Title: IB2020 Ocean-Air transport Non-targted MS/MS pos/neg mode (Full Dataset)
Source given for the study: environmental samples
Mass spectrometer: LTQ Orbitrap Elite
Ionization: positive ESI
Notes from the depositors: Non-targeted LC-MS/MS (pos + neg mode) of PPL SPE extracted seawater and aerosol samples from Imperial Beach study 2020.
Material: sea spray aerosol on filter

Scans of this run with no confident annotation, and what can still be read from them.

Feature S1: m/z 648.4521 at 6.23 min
59.047	7
59.050	25 C3H7O+
73.028	6 C3H5O2+
85.065	4
87.044	13 C4H7O2+
89.059	100 C4H9O2+
101.059	23 C5H9O2+
103.075	64 C5H11O2+
107.070	10 C4H11O3+
115.075	3
117.054	7 C5H9O3+
117.091	7 C6H13O2+
129.090	6 C7H13O2+
131.070	7 C6H11O3+
131.106	3
133.086	65 C6H13O3+
145.086	3
147.101	59 C7H15O3+
161.117	12 C8H17O3+
177.112	6 C8H17O4+
191.127	10 C9H19O4+
205.144	8 C10H21O4+
Assignment: Ion C30H66NO13+, likely [M+NH4]+ of C30H62O13; structure open. Class: Organooxygen compounds.

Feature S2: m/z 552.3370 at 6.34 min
87.044	7 C4H7O2+
89.059	47 C4H9O2+ (*CCOCCO)
91.054	2
93.070	7 C7H9+
95.049	2
103.054	1
107.070	4
119.049	2
121.064	100 C8H9O+ (*CCOc1ccccc1)
131.070	3
133.086	40 C6H13O3+ (*CCOCCOCCO)
135.080	2
139.075	4 C8H11O2+ (*OCCOc1ccccc1)
144.102	12
147.080	13 C10H11O+
149.096	3
163.075	2
165.091	53 C10H13O2+ (*CCOCCOc1ccccc1)
177.112	8 C8H17O4+ (*CCOCCOCCOCCO)
191.106	2
193.122	2
209.117	10 C12H17O3+ (*CCOCCOCCOc1ccccc1)
Assignment: [M+NH4]+ of C26H46O11, probably OCCOCCOCCOCCOCCOCCOCCOCCOCCOCCOc1ccccc1.
Chance of each structure for C26H46O11 [M+NH4]+: OCCOCCOCCOCCOCCOCCOCCOCCOCCOCCOc1ccccc1: 0.74 | other: 0.26

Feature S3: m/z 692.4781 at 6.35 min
59.049	19 C3H7O+
73.028	6 C3H5O2+
83.085	3
87.044	15 C4H7O2+
89.059	100 C4H9O2+
101.059	16 C5H9O2+
103.075	42 C5H11O2+
107.070	8 C4H11O3+
115.075	3
117.054	10 C5H9O3+
117.091	5 C6H13O2+
129.090	7 C7H13O2+
131.070	5 C6H11O3+
133.086	68 C6H13O3+
143.106	4
145.085	4 C7H13O3+
147.101	48 C7H15O3+
161.117	6 C8H17O3+
177.112	7 C8H17O4+
189.113	3
191.127	10 C9H19O4+
205.144	3
Assignment: Ion C32H70NO14+, likely [M+NH4]+ of C32H66O14; structure open. Class: Organooxygen compounds.

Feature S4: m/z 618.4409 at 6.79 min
59.047	6
59.050	33 C3H7O+
83.085	3
87.043	9 C4H7O2+
87.080	2
89.059	100 C4H9O2+
99.080	5 C6H11O+
101.059	11 C5H9O2+
103.075	60 C5H11O2+
107.070	5 C4H11O3+
115.075	6 C6H11O2+
117.054	13 C5H9O3+
117.091	29 C6H13O2+
129.090	6 C7H13O2+
131.069	4 C6H11O3+
133.086	50 C6H13O3+
147.101	40 C7H15O3+
161.117	9 C8H17O3+
175.132	8 C9H19O3+
177.112	7 C8H17O4+
191.128	10 C9H19O4+
205.143	7 C10H21O4+
Assignment: Ion C29H64NO12+, likely [M+NH4]+ of C29H60O12; structure open.

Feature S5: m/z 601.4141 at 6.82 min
59.047	12
59.050	30 C3H7O+
69.034	8 C4H5O+
71.050	16 C4H7O+
81.069	23 C6H9+
83.049	100 C5H7O+
85.064	9 C5H9O+
87.044	27 C4H7O2+
89.059	14 C4H9O2+
99.044	12 C5H7O2+
101.059	22 C5H9O2+
109.064	15 C7H9O+
111.080	9 C7H11O+
115.075	24 C6H11O2+
117.091	38 C6H13O2+
127.075	96 C7H11O2+
129.091	31 C7H13O2+
133.085	9 C6H13O3+
141.091	37 C8H13O2+
159.101	21 C8H15O3+
217.144	7
439.303	9
Assignment: Ion C29H61O12+, likely [M+H]+ of C29H60O12; structure open.

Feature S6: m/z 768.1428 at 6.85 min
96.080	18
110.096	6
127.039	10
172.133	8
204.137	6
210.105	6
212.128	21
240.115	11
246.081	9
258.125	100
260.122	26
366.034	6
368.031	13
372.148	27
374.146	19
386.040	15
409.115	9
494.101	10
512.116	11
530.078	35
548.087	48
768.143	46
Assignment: Fragments with one fitting formula: 172.133 C9H18NO2+, 127.039 C6H7O3+, 110.096 C7H12N+, 96.080 C6H10N+. No confident formula. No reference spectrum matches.

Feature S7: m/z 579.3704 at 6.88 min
147.113	1
204.135	1
255.210	11 C19H27+
273.221	2 C19H29O+
543.396	1
561.407	1
579.371	100 C27H56NaO11+ precursor
Assignment: Ion C27H56NaO11+, likely [M+Na]+ of C27H56O11; structure open. Another ion of the same compound would help confirm this.

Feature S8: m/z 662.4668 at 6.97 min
59.047	4
59.050	18 C3H7O+
87.044	7 C4H7O2+
89.059	63 C4H9O2+
101.059	2
103.075	3
107.070	6 C4H11O3+
115.075	5 C6H11O2+
117.091	25 C6H13O2+
130.086	2
131.070	6 C6H11O3+
133.086	100 C6H13O3+
145.086	3
156.102	4 C8H14NO2+
175.097	3
175.133	8 C9H19O3+
177.112	10 C8H17O4+
221.138	3
239.148	4 C10H23O6+
265.086	1
265.137	2
410.024	2
Assignment: Ion C31H68NO13+, likely [M+NH4]+ of C31H64O13; structure open.
Chance of each structure for C31H64O13 [M+NH4]+: CCCCCCCOCCOCCOCCOCCOCCOCCOCCOCCOCCOCCOCCOCCO: 0.14 | CC(CO)OCC(C)OCC(C)OCC(C)OCC(C)OCC(C)OCC(C)OCCOCCOCCOCCOCCO (in silico): 0.07 | other: 0.79

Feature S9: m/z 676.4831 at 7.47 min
59.047	3
59.050	14 C3H7O+
87.044	7 C4H7O2+
89.059	100 C4H9O2+
101.059	3
101.096	3
103.075	3
107.070	9 C4H11O3+
115.075	3
117.091	19 C6H13O2+
129.090	2
130.086	2
131.070	9 C6H11O3+
133.085	51 C6H13O3+
147.101	3
149.116	2
175.132	7 C9H19O3+
177.112	44 C8H17O4+
195.122	2
199.132	7 C11H19O3+
233.174	2
235.153	6 C11H23O5+
Assignment: Ion C32H70NO13+, likely [M+NH4]+ of C32H66O13; structure open. Class: Organooxygen compounds.
Chance of each structure for C32H66O13 [M+NH4]+: CCCCCCCCOCCOCCOCCOCCOCCOCCOCCOCCOCCOCCOCCOCCO: 0.52 | other: 0.48

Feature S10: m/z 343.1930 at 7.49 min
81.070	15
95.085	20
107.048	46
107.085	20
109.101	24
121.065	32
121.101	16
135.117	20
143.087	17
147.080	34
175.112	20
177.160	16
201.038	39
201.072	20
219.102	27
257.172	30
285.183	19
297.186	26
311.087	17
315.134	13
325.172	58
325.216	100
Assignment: Fragments with one fitting formula: 135.117 C10H15+, 121.101 C9H13+, 121.065 C8H9O+, 109.101 C8H13+, 107.085 C8H11+, 95.085 C7H11+, 81.070 C6H9+. No confident formula. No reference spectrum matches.

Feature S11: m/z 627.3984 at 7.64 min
109.028	2
115.075	5 C6H11O2+
136.112	16 C9H14N+
162.127	7 C11H16N+
167.069	4 C9H11O3+
188.143	2
198.147	4
202.122	2
254.152	4
256.169	23 C17H22NO+
274.180	100 C17H24NO2+
292.226	13 C18H30NO2+
310.237	29 C18H32NO3+
336.216	11 C19H30NO4+
353.151	2
354.226	20 C19H32NO5+
466.216	2
547.306	2
565.389	2
583.409	56 C35H55N2O5+
609.393	6
627.401	89 C36H55N2O7+ precursor
Assignment: Ion C36H55N2O7+, likely [M+H]+ of C36H54N2O7; structure open.

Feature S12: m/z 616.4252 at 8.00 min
59.049	40 C3H7O+
73.064	5 C4H9O+
83.085	5 C6H11+
87.044	24 C4H7O2+
89.059	24 C4H9O2+
93.005	6
101.059	30 C5H9O2+
115.075	9 C6H11O2+
117.054	100 C5H9O3+
117.090	48 C6H13O2+
131.070	5 C6H11O3+
133.086	18 C6H13O3+
148.078	5
175.132	8 C9H19O3+
177.111	9 C8H17O4+
290.946	4
418.103	4
445.695	4
496.928	4
536.725	4
557.171	4
598.411	7
Assignment: Ion C29H62NO12+, likely [M+NH4]+ of C29H58O12; structure open.
Chance of each structure for C29H58O12 [M+NH4]+: CC(O)COC(C)COC(C)COC(C)COC(C)COC(C)COC(C)COC(C)COC(C)COCC(=O)O (in silico): 0.09 | CC(CO)OCC(C)OCC(C)OCC(C)OCC(C)OCC(C)OCC(C)OCC(C)OCC(C)OCC(=O)O (in silico): 0.04 | other: 0.87

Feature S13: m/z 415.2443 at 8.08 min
55.055	5
57.071	7 C4H9+
71.049	7 C4H7O+
81.070	6 C6H9+
83.085	17 C6H11+
98.984	13 H4O4P+
101.096	30 C6H13O+
124.999	14 C2H6O4P+
143.010	100 C2H8O5P+
155.010	9 C3H8O5P+
169.026	6 C4H10O5P+
187.037	6 C4H12O6P+
197.057	18 C6H14O5P+
199.072	94 C6H16O5P+
225.088	7 C8H18O5P+
243.099	95 C8H20O6P+
297.145	35 C12H26O6P+
299.161	13 C12H28O6P+
312.288	8
315.154	6
343.188	8 C14H32O7P+
397.314	6
Assignment: Ion C18H40O8P+, likely [M+H]+ of C18H39O8P; structure open. Class: Organic phosphoric acids and derivatives.
Chance of each structure for C18H39O8P [M+H]+: bis(2-butoxyethyl) 2-(3-hydroxybutoxy)ethyl phosphate, CCCCOCCOP(=O)(OCCOCCCC)OCCOCCC(C)O: 0.30 | bis(2-butoxyethyl) 2-(2-hydroxybutoxy)ethyl phosphate, CCCCOCCOP(=O)(OCCOCCCC)OCCOCC(O)CC (in silico): 0.06 | bis(2-butoxyethyl) 2-(4-hydroxybutoxy)ethyl phosphate, CCCCOCCOP(=O)(OCCOCCCC)OCCOCCCCO: 0.05 | bis(2-butoxyethyl) 2-(1-hydroxybutoxy)ethyl phosphate, CCCCOCCOP(=O)(OCCOCCCC)OCCOC(O)CCC: 0.05 | other: 0.54

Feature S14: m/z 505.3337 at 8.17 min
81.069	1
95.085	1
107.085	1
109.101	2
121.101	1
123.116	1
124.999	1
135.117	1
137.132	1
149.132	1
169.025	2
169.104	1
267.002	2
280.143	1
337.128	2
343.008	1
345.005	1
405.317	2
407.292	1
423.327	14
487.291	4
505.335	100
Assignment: Tentative composition C24H50NaO9+. Another ion of the same compound would help confirm this.

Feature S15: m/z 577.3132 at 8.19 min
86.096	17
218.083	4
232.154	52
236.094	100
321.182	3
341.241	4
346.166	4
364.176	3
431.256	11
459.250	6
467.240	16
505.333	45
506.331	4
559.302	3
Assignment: Losses from the precursor: C6H10O4 to 431.256. Fragments with one fitting formula: 86.096 C5H12N+. Often a marker: 86.096 (leucine or isoleucine immonium); isomers are possible. No confident formula. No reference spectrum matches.

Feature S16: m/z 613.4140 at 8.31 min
54.918	6
59.050	25 C3H7O+
103.075	12 C5H11O2+
115.075	6 C6H11O2+
117.091	8 C6H13O2+
131.070	100 C6H11O3+
224.000	6
258.077	29
272.255	7
292.231	6
362.937	7
377.240	15
378.225	9
378.873	6
392.238	19
406.256	52
479.797	6
489.223	13
503.237	21
508.672	6
515.341	10 C24H51O11+
595.427	7
Assignment: Ion C30H61O12+, likely [M+H]+ of C30H60O12; structure open.
Chance of each structure for C30H60O12 [M+H]+: CC(O)COC(C)COC(C)COC(C)COC(C)COC(C)COC(C)COC(C)COC(C)COCCC(=O)O: 0.07 | CCCCCC(=O)OCCOCCOCCOCCOCCOCCOCCOCCOCCOCCOCCCC: 0.07 | other: 0.86

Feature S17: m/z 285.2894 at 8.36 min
86.096	1
240.232	100 C15H30NO+
241.235	13
285.289	90 C17H37N2O+ precursor
Assignment: Ion C17H37N2O+, likely [M+H]+ of C17H36N2O; structure open.
Chance of each structure for C17H36N2O [M+H]+: N-[3-(Dimethylamino)propyl]dodecanamide, CCCCCCCCCCCC(=O)NCCCN(C)C: 0.40 | N-[2-(dimethylamino)ethyl]tridecanamide, CCCCCCCCCCCCC(=O)NCCN(C)C: 0.07 | N-[3-(ethylamino)propyl]dodecanamide, CCCCCCCCCCCC(=O)NCCCNCC: 0.06 | other: 0.47

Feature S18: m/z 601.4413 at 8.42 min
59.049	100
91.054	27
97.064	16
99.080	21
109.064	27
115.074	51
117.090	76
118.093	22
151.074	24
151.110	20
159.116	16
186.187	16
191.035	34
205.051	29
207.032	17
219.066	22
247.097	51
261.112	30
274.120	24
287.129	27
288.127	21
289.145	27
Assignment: Fragments with one fitting formula: 159.116 C12H15+, 117.090 C6H13O2+, 91.054 C7H7+, 59.049 C3H7O+. Often a marker: 91.054 (benzyl or tropylium); isomers are possible. No confident formula. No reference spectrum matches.

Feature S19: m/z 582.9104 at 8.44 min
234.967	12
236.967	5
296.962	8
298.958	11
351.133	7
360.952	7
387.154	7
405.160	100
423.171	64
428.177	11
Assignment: Likely inorganic or metal-containing ion. A better scan would help confirm this.

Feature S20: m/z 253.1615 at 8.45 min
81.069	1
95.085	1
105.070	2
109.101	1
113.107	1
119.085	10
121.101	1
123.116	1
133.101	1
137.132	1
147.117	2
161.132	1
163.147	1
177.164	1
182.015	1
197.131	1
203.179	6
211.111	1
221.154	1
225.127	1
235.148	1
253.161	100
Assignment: Tentative formulas, best first: C15H25OS+, score 0.66. If C15H25OS+: assigned ions: 203.179 C15H23+, 177.164 C13H21+, 163.147 C12H19+, 161.132 C12H17+, 147.117 C11H15+, 137.132 C10H17+, 133.101 C10H13+, 123.116 C9H15+, 121.101 C9H13+, 119.085 C9H11+, 109.101 C8H13+, 105.070 C8H9+, 95.085 C7H11+, 81.069 C6H9+. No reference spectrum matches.

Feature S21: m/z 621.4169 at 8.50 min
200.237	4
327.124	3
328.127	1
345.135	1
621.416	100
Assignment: The ion is C30H62NaO11+. Another ion of the same compound would help confirm this.

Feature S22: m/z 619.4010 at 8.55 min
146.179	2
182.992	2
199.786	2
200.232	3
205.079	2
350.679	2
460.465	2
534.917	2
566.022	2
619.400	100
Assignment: The ion is C30H60NaO11+. Another ion of the same compound would help confirm this.
